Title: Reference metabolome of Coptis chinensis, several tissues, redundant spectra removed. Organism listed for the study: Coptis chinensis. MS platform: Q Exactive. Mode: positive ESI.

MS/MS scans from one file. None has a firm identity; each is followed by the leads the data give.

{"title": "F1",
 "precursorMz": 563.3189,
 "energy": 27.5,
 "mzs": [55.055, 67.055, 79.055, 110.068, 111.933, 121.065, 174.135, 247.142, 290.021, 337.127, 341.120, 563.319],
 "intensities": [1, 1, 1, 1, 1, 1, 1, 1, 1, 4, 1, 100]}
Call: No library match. No formula scored well. Fragments with one fitting formula: 174.135 C6H16N5O+, 121.065 C8H9O+, 79.055 C6H7+.

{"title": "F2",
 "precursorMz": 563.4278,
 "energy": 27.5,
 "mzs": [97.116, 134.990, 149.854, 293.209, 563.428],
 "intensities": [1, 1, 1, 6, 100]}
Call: Tentative composition C32H60NaO6+.
Peaks:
- 134.990 = CH4NaO6+
- 293.209 = C16H30NaO3+
- 563.428 = C32H60NaO6+ precursor

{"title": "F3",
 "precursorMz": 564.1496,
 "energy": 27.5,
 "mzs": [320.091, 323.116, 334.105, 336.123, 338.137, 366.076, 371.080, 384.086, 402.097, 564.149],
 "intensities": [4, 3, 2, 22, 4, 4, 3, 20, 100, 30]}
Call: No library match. Candidate ion formulas, none certain: C29H26NO11+, score 0.73. Assuming C29H26NO11+: assigned ions: 402.097 C23H16NO6+, 384.086 C23H14NO5+, 366.076 C23H12NO4+, 336.123 C20H18NO4+. Losses from the precursor: C6H10O5 to 402.097, C6H12O6 to 384.086.

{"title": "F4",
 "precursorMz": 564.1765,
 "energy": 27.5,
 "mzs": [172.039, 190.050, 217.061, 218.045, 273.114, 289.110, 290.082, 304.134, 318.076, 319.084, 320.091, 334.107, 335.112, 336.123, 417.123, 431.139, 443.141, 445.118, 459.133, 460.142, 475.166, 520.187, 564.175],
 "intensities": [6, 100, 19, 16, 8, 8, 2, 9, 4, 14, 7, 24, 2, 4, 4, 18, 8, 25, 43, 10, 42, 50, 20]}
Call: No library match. Candidate ion formulas, none certain: C32H26N3O7+, score 0.15. Losses from the precursor: CO2 to 520.187.

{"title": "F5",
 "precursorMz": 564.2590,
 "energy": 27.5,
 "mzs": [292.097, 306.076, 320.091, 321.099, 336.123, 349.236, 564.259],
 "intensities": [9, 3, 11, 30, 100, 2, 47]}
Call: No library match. Candidate ion formulas, none certain: C32H38NO8+, score 0.76. Assuming C32H38NO8+: fragment formulas: 336.123 C20H18NO4+, 320.091 C19H14NO4+, 292.097 C18H14NO3+.

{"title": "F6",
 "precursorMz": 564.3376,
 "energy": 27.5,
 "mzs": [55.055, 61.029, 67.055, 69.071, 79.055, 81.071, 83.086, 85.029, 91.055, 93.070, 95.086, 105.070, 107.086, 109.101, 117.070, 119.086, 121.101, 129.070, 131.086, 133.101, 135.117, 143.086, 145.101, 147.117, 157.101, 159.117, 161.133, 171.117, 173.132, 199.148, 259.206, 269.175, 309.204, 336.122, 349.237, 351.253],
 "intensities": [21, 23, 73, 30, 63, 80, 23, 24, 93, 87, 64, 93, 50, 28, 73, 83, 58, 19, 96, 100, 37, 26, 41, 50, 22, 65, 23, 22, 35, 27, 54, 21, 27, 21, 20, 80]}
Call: Ion C27H50NO11+, likely [M+NH4]+ of C27H46O11; structure open.
Peaks:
- 55.055 = C4H7+
- 61.029 = C2H5O2+
- 67.055 = C5H7+
- 69.071 = C5H9+
- 79.055 = C6H7+
- 81.071 = C6H9+
- 83.086 = C6H11+
- 85.029 = C4H5O2+
- 91.055 = C7H7+
- 93.070 = C7H9+
- 95.086 = C7H11+
- 105.070 = C8H9+
- 107.086 = C8H11+
- 109.101 = C8H13+
- 117.070 = C9H9+
- 119.086 = C9H11+
- 121.101 = C9H13+
- 129.070 = C10H9+
- 131.086 = C10H11+
- 133.101 = C10H13+
- 135.117 = C10H15+
- 143.086 = C11H11+
- 145.101 = C11H13+
- 147.117 = C11H15+
- 157.101 = C12H13+
- 159.117 = C12H15+
- 161.133 = C12H17+
- 171.117 = C13H15+
- 173.132 = C13H17+
- 199.148 = C15H19+
- 259.206 = C18H27O+
- 269.175 = C15H25O4+
- 351.253 = C21H35O4+

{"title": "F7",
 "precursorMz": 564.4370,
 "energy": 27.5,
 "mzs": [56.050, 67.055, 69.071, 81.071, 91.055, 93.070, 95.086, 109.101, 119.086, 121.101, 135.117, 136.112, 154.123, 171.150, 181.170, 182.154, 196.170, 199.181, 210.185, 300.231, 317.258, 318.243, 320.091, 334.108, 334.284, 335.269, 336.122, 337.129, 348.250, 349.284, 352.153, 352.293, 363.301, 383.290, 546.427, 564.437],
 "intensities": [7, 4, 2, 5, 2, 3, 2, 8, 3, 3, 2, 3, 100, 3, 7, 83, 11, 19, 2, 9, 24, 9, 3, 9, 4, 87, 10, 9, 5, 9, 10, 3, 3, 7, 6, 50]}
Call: Tentative composition C32H58N3O5+.
Peaks:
- 56.050 = C3H6N+
- 81.071 = C6H9+
- 109.101 = C8H13+
- 154.123 = C9H16NO+
- 181.170 = C11H21N2+
- 182.154 = C11H20NO+
- 196.170 = C12H22NO+
- 199.181 = C11H23N2O+
- 300.231 = C20H30NO+
- 317.258 = C20H33N2O+
- 318.243 = C20H32NO2+
- 335.269 = C20H35N2O2+
- 348.250 = C16H34N3O5+
- 349.284 = C21H37N2O2+
- 383.290 = C21H39N2O4+
- 546.427 = C32H56N3O4+ (loss of H2O)
- 564.437 = C32H58N3O5+ precursor

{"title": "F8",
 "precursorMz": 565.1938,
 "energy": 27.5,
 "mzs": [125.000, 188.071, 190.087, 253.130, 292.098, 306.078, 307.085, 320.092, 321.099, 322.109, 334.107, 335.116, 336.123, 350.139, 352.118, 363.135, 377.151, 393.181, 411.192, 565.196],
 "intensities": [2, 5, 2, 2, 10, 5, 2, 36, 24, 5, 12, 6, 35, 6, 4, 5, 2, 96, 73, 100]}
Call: Tentative composition C28H29N4O9+.
Possible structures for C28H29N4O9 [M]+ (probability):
- COc1ccc2cc3[n+](cc2c1OCc1cn(C2OC(CO)C(O)C(O)C2O)nn1)CCc1cc2c(cc1-3)OCO2 (0.37)
- other (0.63)
Peaks:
- 188.071 = C11H10NO2+
- 292.098 = C18H14NO3+
- 320.092 = C19H14NO4+
- 321.099 = C17H13N4O3+
- 334.107 = C20H16NO4+
- 336.123 = C20H18NO4+
- 350.139 = C21H20NO4+
- 352.118 = C20H18NO5+
- 363.135 = C21H19N2O4+
- 393.181 = C23H25N2O4+
- 565.196 = C28H29N4O9+ precursor

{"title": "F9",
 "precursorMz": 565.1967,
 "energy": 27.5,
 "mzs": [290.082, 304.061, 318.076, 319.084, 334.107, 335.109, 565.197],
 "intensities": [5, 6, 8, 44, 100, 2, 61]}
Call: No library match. Candidate ion formulas, none certain: C33H29N2O7+, score 0.27.

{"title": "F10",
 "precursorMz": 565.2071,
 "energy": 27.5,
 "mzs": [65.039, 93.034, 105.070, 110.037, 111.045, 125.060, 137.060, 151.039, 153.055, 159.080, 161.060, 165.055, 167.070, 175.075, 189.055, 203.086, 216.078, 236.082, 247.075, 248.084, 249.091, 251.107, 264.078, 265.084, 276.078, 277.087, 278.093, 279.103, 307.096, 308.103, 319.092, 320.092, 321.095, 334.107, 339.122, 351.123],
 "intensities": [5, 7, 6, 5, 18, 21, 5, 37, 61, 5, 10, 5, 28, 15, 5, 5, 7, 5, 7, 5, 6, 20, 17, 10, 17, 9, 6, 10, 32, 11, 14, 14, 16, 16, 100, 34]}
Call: Tentative composition C31H33O10+.
Peaks:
- 65.039 = C5H5+
- 93.034 = C6H5O+
- 105.070 = C8H9+
- 111.045 = C6H7O2+
- 125.060 = C7H9O2+
- 137.060 = C8H9O2+
- 151.039 = C8H7O3+
- 153.055 = C8H9O3+
- 159.080 = C11H11O+
- 161.060 = C10H9O2+
- 165.055 = C9H9O3+
- 167.070 = C9H11O3+
- 175.075 = C11H11O2+
- 189.055 = C11H9O3+
- 203.086 = C16H11+
- 247.075 = C17H11O2+
- 249.091 = C17H13O2+
- 251.107 = C17H15O2+
- 264.078 = C17H12O3+•
- 276.078 = C18H12O3+•
- 277.087 = C18H13O3+
- 279.103 = C18H15O3+
- 307.096 = C19H15O4+
- 339.122 = C20H19O5+
- 351.123 = C21H19O5+

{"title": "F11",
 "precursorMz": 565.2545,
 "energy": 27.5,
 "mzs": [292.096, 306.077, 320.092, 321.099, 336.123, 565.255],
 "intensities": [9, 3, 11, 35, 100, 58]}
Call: Tentative composition C31H37N2O8+.
Peaks:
- 292.096 = C18H14NO3+
- 320.092 = C19H14NO4+
- 321.099 = C19H15NO4+•
- 336.123 = C20H18NO4+
- 565.255 = C31H37N2O8+ precursor

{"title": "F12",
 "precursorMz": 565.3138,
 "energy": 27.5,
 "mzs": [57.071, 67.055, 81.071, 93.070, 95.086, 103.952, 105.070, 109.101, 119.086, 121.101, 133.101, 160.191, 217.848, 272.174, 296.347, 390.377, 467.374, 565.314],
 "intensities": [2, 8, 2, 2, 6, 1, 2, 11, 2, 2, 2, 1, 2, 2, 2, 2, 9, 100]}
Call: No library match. No formula scored well. Fragments with one fitting formula: 133.101 C10H13+, 121.101 C9H13+, 119.086 C9H11+, 109.101 C8H13+, 105.070 C8H9+, 95.086 C7H11+, 93.070 C7H9+, 81.071 C6H9+.

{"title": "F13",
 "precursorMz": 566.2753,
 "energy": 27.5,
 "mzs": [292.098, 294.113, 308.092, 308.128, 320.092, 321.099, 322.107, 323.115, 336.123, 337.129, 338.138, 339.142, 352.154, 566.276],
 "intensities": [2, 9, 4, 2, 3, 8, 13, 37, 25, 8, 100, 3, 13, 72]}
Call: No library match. Candidate ion formulas, none certain: C32H40NO8+, score 0.76; C27H45NNaO8S+, score 0.14. Assuming C32H40NO8+: fragment formulas: 352.154 C21H22NO4+, 338.138 C20H20NO4+, 337.129 C17H21O7+, 336.123 C20H18NO4+, 322.107 C19H16NO4+, 308.092 C18H14NO4+, 294.113 C18H16NO3+.

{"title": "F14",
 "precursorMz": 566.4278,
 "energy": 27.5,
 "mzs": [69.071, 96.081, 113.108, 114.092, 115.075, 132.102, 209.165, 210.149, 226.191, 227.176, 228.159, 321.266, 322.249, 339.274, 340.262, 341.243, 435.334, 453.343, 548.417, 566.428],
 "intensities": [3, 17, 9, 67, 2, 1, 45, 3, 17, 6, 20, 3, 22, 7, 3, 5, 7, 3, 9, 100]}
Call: [M+H]+ of C30H55N5O5; best candidate, uncertain: O=C1CCCCCNC(=O)CCCCCNC(=O)CCCCCNC(=O)CCCCCNC(=O)CCCCCN1.
Possible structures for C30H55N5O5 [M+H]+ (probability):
- O=C1CCCCCNC(=O)CCCCCNC(=O)CCCCCNC(=O)CCCCCNC(=O)CCCCCN1 (0.58)
- other (0.42)
Peaks:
- 69.071 = C5H9+
- 96.081 = C6H10N+
- 113.108 = C6H13N2+
- 114.092 = C6H12NO+
- 209.165 = C12H21N2O+
- 210.149 = C12H20NO2+
- 226.191 = C12H24N3O+
- 227.176 = C12H23N2O2+
- 228.159 = C12H22NO3+
- 322.249 = C18H32N3O2+
- 339.274 = C18H35N4O2+
- 341.243 = C18H33N2O4+
- 435.334 = C24H43N4O3+
- 453.343 = C24H45N4O4+
- 548.417 = C30H54N5O4+ (loss of H2O)
- 566.428 = C30H56N5O5+ precursor

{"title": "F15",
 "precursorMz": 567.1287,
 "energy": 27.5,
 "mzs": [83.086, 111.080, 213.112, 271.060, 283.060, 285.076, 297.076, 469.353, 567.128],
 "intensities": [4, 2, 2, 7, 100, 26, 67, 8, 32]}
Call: Tentative composition C32H23O10+.
Possible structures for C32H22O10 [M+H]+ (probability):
- Cryptomerin B, COc1ccc(-c2cc(=O)c3c(O)c(Oc4ccc(-c5cc(=O)c6c(O)cc(O)cc6o5)cc4)c(OC)cc3o2)cc1 (0.26)
- putraflavone, COc1ccc(-c2cc(=O)c3c(O)cc(O)c(-c4cc(-c5cc(=O)c6c(O)cc(OC)cc6o5)ccc4O)c3o2)cc1 (0.14)
- 4',4'''-Di-O-methylcupressuflavone, COc1ccc(-c2cc(=O)c3c(O)cc(O)c(-c4c(O)cc(O)c5c(=O)cc(-c6ccc(OC)cc6)oc45)c3o2)cc1 (0.10)
- other (0.50)
Peaks:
- 271.060 = C15H11O5+
- 283.060 = C16H11O5+
- 285.076 = C16H13O5+
- 297.076 = C17H13O5+
- 567.128 = C32H23O10+ precursor
